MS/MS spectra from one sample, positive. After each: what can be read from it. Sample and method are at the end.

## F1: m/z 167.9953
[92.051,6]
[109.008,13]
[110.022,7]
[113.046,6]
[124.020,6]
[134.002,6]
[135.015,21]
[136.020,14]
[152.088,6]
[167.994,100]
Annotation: Ion formula C7H6NS2+; adduct and structure open. This scan alone may not settle the call. RT 5.0 min.

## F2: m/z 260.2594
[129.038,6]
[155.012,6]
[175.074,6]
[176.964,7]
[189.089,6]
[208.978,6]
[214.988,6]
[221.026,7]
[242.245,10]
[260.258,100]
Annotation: Best ion formula, uncertain: C15H34NO2+. RT 6.5 min.

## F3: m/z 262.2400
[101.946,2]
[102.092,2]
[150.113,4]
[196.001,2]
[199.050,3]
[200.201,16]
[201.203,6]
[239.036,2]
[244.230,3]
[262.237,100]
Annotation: Unknown. RT 4.7 min.

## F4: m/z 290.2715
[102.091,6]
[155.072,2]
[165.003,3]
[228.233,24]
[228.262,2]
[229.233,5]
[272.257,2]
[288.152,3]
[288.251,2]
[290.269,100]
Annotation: Candidate ion formulas, none certain: C16H36NO3+ (43% of fragment height). RT 6.0 min.

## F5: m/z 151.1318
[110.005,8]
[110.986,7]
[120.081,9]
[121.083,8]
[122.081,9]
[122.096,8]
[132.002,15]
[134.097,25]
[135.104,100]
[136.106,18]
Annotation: No confident match or formula. RT 1.0 min.

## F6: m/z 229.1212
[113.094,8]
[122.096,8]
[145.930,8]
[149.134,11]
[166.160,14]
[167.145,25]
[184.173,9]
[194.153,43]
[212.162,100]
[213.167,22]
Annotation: By mass alone: 166.160 C11H20N+, 149.134 C11H17+. RT 5.5 min.

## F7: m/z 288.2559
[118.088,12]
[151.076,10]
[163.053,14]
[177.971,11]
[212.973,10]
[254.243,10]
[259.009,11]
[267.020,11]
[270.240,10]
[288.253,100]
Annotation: Best ion formula, uncertain: C16H34NO3+. This scan alone may not settle the call. RT 5.0 min.

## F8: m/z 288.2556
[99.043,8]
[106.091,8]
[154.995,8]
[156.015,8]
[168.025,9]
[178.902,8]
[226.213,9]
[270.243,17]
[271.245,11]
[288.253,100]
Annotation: Best ion formula, uncertain: C16H34NO3+. RT 4.7 min.

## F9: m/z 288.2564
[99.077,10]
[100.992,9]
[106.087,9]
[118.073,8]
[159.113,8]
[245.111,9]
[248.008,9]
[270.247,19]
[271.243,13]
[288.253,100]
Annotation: Best ion formula, uncertain: C16H34NO3+. This scan alone may not settle the call. RT 5.0 min.

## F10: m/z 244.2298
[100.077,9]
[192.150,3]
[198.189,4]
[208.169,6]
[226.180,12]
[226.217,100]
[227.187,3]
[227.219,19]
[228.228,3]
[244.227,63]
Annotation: Ion C14H30NO2+, likely [M+H]+ of C14H29NO2; structure open. RT 6.1 min.
Peak formulas, by exact mass: 100.077 C5H10NO+; 226.217 C14H28NO+ (H2O lost); 244.227 precursor

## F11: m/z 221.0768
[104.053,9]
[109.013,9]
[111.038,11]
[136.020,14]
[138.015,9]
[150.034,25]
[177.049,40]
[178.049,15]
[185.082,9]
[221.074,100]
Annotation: Tentatively 2-(4-Morpholinyl)benzothiazole, c1ccc2sc(N3CCOCC3)nc2c1 (C11H12N2OS, [M+H]+). RT 5.2 min.

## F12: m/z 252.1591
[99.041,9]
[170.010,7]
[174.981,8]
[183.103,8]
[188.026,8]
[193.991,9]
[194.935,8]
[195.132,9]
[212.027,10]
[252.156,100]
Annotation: Ion formula C12H23NNaO3+; adduct and structure open. This ion alone may not settle the call. RT 5.5 min.

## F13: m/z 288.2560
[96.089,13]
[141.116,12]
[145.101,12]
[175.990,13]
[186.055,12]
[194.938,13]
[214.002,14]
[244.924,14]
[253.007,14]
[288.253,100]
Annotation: Best ion formula, uncertain: C16H34NO3+. This scan alone may not settle the call. Some main peaks are unassigned, so the spectrum may be mixed. RT 4.8 min.

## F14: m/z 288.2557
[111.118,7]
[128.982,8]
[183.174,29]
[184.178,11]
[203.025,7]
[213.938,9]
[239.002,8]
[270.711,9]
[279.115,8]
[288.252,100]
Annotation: Best ion formula, uncertain: C16H34NO3+. This scan alone may not settle the call. RT 5.5 min.

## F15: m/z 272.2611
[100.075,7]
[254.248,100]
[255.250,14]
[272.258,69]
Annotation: Ion C16H34NO2+, likely [M+H]+ of C16H33NO2; structure open. RT 7.2 min.
Ranked candidates for C16H33NO2 [M+H]+: CCCCCCCCCCCCN1CCOC(O)C1 (in silico) 11%; other 89%
Peak formulas, by exact mass: 100.075 C5H10NO+; 254.248 C16H32NO+ (H2O lost); 272.258 precursor

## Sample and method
Organism: Streptococcus mutans
Acquired on: maXis
Material: biofilm extract
Project: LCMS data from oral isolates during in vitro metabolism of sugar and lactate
Keywords: oral bacteria
